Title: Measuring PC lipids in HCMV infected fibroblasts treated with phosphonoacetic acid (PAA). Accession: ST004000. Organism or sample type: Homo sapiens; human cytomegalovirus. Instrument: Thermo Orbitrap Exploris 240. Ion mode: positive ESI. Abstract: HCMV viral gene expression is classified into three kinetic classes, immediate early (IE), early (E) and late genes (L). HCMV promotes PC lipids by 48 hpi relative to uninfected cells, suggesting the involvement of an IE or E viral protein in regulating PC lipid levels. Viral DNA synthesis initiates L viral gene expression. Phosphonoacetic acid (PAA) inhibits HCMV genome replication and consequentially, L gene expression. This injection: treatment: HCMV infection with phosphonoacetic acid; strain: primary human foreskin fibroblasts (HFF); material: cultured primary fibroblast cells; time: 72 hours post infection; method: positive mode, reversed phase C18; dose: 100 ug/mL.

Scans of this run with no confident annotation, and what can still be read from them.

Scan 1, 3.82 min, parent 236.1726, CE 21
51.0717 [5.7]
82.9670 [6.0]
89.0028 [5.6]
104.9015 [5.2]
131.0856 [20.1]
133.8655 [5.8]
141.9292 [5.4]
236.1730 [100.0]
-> Ion formula probably C15H23O2+. What was isolated is the M+1 isotope of that ion.

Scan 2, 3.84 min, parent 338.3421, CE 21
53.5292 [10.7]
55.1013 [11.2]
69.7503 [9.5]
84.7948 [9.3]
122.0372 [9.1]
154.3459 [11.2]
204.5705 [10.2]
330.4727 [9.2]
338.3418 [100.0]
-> Ion formula probably C22H44NO+. This scan alone may not settle the call.

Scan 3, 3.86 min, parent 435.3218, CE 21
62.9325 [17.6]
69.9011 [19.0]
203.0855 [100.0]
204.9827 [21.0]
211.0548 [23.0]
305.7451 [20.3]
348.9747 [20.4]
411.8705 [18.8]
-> Ranked ion formulas (unconfirmed): C25H43N2O4+ 0.33. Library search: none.

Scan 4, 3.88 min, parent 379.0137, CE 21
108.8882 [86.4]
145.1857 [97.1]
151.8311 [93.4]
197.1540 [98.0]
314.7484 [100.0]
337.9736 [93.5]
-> Likely inorganic or metal-containing ion.

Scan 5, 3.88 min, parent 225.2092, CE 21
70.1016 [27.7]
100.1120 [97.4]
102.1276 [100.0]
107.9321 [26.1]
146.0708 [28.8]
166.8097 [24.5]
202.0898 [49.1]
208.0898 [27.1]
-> No confident formula. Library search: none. The spectrum may be mixed.

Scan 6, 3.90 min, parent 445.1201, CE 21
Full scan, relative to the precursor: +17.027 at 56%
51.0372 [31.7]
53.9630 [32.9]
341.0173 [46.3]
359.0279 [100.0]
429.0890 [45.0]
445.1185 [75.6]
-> Likely siloxane background ion. This scan alone may not settle the call.

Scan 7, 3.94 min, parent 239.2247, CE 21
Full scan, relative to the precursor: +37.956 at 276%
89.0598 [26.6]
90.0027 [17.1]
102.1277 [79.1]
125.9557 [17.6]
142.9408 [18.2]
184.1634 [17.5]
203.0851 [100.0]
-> No confident formula. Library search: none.

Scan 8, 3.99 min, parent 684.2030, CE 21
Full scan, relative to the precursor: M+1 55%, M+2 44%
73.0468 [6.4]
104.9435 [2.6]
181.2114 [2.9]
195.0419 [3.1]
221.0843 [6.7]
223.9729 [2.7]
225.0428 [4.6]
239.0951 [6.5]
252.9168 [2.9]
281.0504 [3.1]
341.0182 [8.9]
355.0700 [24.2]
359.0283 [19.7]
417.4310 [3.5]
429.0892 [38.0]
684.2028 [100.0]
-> Likely siloxane background ion.
